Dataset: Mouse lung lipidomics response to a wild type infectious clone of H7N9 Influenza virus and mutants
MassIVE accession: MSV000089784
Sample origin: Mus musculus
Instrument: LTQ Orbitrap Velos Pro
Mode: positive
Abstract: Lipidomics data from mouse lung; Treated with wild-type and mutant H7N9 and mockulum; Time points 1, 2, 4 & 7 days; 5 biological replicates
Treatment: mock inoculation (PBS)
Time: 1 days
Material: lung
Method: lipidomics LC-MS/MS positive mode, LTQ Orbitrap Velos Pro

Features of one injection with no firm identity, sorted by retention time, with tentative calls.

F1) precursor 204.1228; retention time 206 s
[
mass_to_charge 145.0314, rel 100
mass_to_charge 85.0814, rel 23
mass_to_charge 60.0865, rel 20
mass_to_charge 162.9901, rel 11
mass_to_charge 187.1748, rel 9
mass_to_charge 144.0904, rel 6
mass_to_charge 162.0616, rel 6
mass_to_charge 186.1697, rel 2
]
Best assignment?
Tentative composition C9H18NO4+. Some main peaks are unassigned, so the spectrum may be mixed.

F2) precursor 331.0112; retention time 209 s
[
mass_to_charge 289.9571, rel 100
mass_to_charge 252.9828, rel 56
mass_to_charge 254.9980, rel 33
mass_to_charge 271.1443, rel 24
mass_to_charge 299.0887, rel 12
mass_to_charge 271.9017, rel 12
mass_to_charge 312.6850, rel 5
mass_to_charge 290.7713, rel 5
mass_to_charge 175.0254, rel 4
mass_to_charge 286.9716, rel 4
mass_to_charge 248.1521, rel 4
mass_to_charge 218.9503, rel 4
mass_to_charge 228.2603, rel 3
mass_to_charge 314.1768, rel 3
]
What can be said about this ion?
Reads as inorganic or metal-containing ion. This scan alone may not settle the call.

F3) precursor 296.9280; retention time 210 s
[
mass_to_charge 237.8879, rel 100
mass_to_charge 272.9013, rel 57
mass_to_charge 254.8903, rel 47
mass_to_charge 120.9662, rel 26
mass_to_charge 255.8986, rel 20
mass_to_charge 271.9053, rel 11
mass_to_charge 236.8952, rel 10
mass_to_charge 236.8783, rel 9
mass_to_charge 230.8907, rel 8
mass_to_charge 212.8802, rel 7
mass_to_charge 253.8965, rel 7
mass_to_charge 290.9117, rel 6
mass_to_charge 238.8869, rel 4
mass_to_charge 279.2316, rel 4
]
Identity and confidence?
Reads as inorganic or metal-containing ion.

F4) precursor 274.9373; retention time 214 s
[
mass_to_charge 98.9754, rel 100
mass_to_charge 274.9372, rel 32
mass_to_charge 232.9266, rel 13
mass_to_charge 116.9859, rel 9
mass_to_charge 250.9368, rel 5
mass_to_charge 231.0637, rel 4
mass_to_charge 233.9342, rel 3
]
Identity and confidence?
Reads as inorganic or metal-containing ion.

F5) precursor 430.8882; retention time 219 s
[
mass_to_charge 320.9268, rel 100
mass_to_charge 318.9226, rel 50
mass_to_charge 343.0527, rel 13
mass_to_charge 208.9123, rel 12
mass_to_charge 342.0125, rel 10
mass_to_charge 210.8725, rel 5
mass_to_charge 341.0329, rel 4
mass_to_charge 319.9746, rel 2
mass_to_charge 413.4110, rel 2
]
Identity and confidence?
Reads as inorganic or metal-containing ion. This scan alone may not settle the call.

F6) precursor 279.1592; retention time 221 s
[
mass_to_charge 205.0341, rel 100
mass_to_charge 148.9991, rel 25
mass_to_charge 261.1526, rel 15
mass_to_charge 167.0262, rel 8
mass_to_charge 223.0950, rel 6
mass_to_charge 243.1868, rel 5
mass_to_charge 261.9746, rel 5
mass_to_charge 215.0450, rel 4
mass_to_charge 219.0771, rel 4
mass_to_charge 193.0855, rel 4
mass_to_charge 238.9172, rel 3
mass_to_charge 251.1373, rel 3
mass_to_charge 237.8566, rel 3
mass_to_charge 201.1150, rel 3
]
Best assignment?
Tentative composition C16H23O4+. This scan alone may not settle the call. Some main peaks are unassigned, so the spectrum may be mixed.

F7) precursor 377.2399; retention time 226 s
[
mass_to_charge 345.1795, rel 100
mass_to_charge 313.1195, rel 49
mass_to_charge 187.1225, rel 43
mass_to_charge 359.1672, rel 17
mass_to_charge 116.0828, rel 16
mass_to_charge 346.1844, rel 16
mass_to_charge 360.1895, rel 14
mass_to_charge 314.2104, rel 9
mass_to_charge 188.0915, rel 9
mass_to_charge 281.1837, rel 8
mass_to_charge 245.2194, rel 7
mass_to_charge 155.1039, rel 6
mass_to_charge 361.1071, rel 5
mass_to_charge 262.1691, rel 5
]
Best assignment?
Tentative composition C16H33N4O6+. This scan alone may not settle the call.

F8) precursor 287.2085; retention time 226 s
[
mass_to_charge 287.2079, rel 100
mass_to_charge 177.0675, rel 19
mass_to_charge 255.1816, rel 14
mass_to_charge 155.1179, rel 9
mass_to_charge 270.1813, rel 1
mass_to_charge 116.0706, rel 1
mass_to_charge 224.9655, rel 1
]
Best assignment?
Fragments with one fitting formula: 155.1179 C8H15N2O+, 116.0706 C5H10NO2+. Formula: undetermined. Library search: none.

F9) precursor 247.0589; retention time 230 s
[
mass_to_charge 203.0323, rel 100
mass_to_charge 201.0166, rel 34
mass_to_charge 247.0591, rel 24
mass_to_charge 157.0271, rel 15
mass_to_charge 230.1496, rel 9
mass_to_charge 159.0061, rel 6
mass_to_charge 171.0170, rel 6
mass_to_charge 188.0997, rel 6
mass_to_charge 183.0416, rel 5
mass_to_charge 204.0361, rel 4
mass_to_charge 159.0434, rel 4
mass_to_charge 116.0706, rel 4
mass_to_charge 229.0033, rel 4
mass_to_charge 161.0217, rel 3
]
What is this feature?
Precursor loses C2H6O to 201.0166. Ranked ion formulas (unconfirmed): C7H12N4O4P+ (score 0.30, explains 62%). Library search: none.

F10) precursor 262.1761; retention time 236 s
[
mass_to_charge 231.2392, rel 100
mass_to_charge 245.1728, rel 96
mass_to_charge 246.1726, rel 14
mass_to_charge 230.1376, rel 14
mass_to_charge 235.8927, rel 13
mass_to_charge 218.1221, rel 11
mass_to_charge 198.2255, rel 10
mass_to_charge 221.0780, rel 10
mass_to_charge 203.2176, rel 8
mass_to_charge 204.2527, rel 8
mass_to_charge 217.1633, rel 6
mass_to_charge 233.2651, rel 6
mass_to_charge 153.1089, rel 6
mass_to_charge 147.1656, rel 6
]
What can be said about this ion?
Tentative composition C11H24N3O4+. This scan alone may not settle the call. Some main peaks are unassigned, so the spectrum may be mixed.

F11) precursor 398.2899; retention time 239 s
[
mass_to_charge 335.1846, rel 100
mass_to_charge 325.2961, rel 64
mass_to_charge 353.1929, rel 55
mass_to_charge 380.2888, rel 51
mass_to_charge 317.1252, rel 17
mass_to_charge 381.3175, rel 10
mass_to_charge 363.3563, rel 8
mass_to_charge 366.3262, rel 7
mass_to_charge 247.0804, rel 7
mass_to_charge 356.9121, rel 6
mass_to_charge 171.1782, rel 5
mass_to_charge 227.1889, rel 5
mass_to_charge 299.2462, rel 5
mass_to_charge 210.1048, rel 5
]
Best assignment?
Tentative composition C22H40NO5+. This scan alone may not settle the call. Some main peaks are unassigned, so the spectrum may be mixed.

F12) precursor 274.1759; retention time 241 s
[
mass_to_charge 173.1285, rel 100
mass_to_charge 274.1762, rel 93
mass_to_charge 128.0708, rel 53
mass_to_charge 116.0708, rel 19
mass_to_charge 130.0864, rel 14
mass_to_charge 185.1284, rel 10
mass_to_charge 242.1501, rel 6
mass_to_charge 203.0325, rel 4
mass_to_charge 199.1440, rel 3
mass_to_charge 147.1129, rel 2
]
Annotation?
Tentative composition C12H24N3O4+.
Assigned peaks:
  m/z 116.0708 C5H10NO2+
  m/z 128.0708 C6H10NO2+
  m/z 130.0864 C6H12NO2+
  m/z 173.1285 C8H17N2O2+
  m/z 185.1284 C9H17N2O2+
  m/z 242.1501 C11H20N3O3+
  m/z 274.1762 precursor

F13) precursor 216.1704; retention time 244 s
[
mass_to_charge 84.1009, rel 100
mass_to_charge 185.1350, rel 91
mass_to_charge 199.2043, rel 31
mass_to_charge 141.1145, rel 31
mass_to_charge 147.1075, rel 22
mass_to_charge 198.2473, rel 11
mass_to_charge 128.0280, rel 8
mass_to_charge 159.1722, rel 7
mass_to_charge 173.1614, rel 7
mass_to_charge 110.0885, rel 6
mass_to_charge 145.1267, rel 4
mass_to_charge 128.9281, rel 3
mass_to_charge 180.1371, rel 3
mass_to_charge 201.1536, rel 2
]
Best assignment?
The ion is C10H22N3O2+. This scan alone may not settle the call. Some main peaks are unassigned, so the spectrum may be mixed.

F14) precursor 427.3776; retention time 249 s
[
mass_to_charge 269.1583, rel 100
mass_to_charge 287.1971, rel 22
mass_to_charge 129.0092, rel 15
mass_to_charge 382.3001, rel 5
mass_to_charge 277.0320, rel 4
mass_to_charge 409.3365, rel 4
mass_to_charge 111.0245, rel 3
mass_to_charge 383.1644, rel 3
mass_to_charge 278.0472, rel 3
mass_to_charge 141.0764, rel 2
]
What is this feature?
The ion is C26H51O4+. This scan alone may not settle the call. Some main peaks are unassigned, so the spectrum may be mixed.

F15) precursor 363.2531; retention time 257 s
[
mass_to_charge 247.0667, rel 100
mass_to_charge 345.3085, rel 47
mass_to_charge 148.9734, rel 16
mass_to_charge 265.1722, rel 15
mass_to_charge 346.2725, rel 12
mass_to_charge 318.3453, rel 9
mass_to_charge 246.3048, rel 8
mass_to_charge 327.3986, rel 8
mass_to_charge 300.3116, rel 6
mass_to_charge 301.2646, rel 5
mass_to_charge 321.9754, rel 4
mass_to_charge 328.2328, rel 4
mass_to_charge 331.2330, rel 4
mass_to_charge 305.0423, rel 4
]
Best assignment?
Tentative composition C22H35O4+. This scan alone may not settle the call. Some main peaks are unassigned, so the spectrum may be mixed.
